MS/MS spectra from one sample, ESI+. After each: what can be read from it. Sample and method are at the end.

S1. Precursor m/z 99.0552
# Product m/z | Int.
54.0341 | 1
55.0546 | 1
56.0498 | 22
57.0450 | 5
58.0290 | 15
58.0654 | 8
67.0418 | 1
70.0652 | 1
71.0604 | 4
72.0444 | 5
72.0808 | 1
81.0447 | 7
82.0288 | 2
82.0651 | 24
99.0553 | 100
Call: Ion formula C4H7N2O+; adduct and structure open. RT = 232 s.
Assigned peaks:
  99.0553: C4H7N2O+ precursor
  82.0288: C4H4NO+ (NH3 lost)
  81.0447: C4H5N2+ (H2O lost)
  72.0444: C3H6NO+ (HCN lost)
  71.0604: C3H7N2+ (CO lost)
  58.0290: C2H4NO+ (C2H3N lost)
  57.0450: C2H5N2+ (C2H2O lost)
  56.0498: C3H6N+ (HNCO lost)
  54.0341: C3H4N+ (CH3NO lost)

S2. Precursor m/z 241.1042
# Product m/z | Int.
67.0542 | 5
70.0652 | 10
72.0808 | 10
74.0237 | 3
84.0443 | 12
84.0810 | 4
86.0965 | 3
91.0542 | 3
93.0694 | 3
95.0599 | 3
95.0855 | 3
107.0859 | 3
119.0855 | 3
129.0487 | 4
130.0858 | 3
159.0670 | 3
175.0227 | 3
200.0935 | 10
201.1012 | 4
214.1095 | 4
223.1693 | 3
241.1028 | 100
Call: Formula candidates: C8H13N6O3+ (71% of fragment height). By mass alone: 95.0855 C7H11+, 95.0599 C5H7N2+, 91.0542 C7H7+, 86.0965 C5H12N+, 84.0810 C5H10N+, 84.0443 C4H6NO+, 74.0237 C2H4NO2+, 72.0808 C4H10N+, 70.0652 C4H8N+, 67.0542 C5H7+. Often a marker: 91.0542 (benzyl or tropylium), 86.0965 (leucine or isoleucine immonium), 84.0810 (lysine or pipecolate immonium); isomers are possible. RT = 237 s

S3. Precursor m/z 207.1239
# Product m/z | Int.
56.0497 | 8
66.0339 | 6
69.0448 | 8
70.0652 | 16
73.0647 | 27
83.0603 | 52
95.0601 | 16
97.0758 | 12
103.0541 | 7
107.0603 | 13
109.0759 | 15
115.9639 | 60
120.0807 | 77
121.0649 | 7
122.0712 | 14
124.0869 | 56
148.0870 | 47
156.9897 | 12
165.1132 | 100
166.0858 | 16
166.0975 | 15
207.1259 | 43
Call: Ion C10H15N4O+, likely [M+H]+ of C10H14N4O; structure open. RT = 239 s.
Assigned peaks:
  207.1259: C10H15N4O+ precursor
  166.0975: C8H12N3O+ (C2H3N lost)
  166.0858: C7H10N4O+•
  165.1132: C8H13N4+ (C2H2O lost)
  148.0870: C8H10N3+ (C2H5NO lost)
  124.0869: C6H10N3+ (C4H5NO lost)
  122.0712: C6H8N3+ (C4H7NO lost)
  121.0649: C8H9O+ (C2H6N4 lost)
  120.0807: C8H10N+ (C2H5N3O lost)
  109.0759: C6H9N2+ (C4H6N2O lost)
  107.0603: C6H7N2+
  103.0541: C8H7+
  97.0758: C5H9N2+
  95.0601: C5H7N2+
  83.0603: C4H7N2+
  73.0647: C4H9O+
  70.0652: C4H8N+
  69.0448: C3H5N2+
  66.0339: C4H4N+
  56.0497: C3H6N+

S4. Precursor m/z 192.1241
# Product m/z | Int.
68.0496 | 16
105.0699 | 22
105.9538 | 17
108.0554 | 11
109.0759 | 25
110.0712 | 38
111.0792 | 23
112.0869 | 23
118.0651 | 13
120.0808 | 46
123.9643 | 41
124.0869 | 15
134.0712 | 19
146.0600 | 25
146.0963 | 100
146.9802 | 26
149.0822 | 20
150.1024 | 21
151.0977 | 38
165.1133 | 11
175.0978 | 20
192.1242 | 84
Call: Tentative composition C9H14N5+. RT = 240 s.
Assigned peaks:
  192.1242: C9H14N5+ precursor
  175.0978: C9H11N4+ (NH3 lost)
  165.1133: C8H13N4+ (HCN lost)
  151.0977: C7H11N4+ (C2H3N lost)
  150.1024: C8H12N3+ (CH2N2 lost)
  149.0822: C7H9N4+ (C2H5N lost)
  134.0712: C7H8N3+ (C2H6N2 lost)
  124.0869: C6H10N3+ (C3H4N2 lost)
  112.0869: C5H10N3+ (C4H4N2 lost)
  110.0712: C5H8N3+ (C4H6N2 lost)
  109.0759: C6H9N2+ (C3H5N3 lost)
  108.0554: C5H6N3+ (C4H8N2 lost)
  68.0496: C4H6N+

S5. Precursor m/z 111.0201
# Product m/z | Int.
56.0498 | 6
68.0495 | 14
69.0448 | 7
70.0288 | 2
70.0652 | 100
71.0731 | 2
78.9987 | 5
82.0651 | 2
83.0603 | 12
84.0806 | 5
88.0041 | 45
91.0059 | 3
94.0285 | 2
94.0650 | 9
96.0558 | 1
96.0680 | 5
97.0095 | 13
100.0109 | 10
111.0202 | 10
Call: No confident match or formula. RT = 240 s

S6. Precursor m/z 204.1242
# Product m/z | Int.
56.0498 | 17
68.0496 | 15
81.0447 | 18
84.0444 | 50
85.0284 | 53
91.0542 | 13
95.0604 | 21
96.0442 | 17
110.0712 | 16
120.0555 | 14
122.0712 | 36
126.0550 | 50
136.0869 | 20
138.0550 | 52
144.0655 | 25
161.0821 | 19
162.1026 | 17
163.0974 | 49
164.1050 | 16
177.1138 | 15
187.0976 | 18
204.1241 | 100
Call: Tentative composition C10H14N5+. A better scan would help confirm this. RT = 240 s.
Assigned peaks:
  204.1241: C10H14N5+ precursor
  187.0976: C10H11N4+ (NH3 lost)
  164.1050: C8H12N4+•
  163.0974: C8H11N4+ (C2H3N lost)
  162.1026: C9H12N3+ (CH2N2 lost)
  161.0821: C8H9N4+ (C2H5N lost)
  136.0869: C7H10N3+ (C3H4N2 lost)
  122.0712: C6H8N3+ (C4H6N2 lost)
  120.0555: C6H6N3+ (C4H8N2 lost)
  110.0712: C5H8N3+ (C5H6N2 lost)
  95.0604: C5H7N2+
  91.0542: C7H7+
  81.0447: C4H5N2+
  68.0496: C4H6N+
  56.0498: C3H6N+

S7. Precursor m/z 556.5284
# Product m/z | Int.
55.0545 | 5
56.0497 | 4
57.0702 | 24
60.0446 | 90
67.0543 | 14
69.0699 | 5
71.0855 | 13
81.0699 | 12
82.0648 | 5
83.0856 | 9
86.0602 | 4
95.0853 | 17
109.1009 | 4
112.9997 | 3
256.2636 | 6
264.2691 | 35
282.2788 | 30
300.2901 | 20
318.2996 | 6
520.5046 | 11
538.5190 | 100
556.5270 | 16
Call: A weak lead: Cer 34:0;O3, C34H69NO4, [M+H]+. RT = 241 s.
Assigned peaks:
  556.5270: C34H70NO4+ precursor
  538.5190: C34H68NO3+ (H2O lost)
  318.2996: C18H40NO3+
  300.2901: C18H38NO2+
  282.2788: C18H36NO+
  264.2691: C18H34N+
  256.2636: C16H34NO+
  109.1009: C8H13+
  95.0853: C7H11+
  83.0856: C6H11+
  82.0648: C5H8N+
  81.0699: C6H9+
  71.0855: C5H11+
  69.0699: C5H9+
  67.0543: C5H7+
  60.0446: C2H6NO+
  57.0702: C4H9+
  55.0545: C4H7+

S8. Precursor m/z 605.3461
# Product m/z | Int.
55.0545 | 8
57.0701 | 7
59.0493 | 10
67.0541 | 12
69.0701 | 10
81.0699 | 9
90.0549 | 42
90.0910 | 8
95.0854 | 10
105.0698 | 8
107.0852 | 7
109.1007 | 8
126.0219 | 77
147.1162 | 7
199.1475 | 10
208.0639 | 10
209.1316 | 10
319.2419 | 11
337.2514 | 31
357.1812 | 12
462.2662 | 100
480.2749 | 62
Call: By mass alone: 147.1162 C11H15+, 109.1007 C8H13+, 107.0852 C8H11+, 105.0698 C8H9+, 95.0854 C7H11+, 90.0910 C4H12NO+, 90.0549 C3H8NO2+, 81.0699 C6H9+, 69.0701 C5H9+, 67.0541 C5H7+, 59.0493 C3H7O+, 57.0701 C4H9+, 55.0545 C4H7+. RT = 242 s

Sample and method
Acquired on: Q Exactive
Sample: method: C8 reverse phase, positive mode, Q Exactive ddMS2; run type: pooled QC
Study: Mice GIMap Small-Intestine Positive
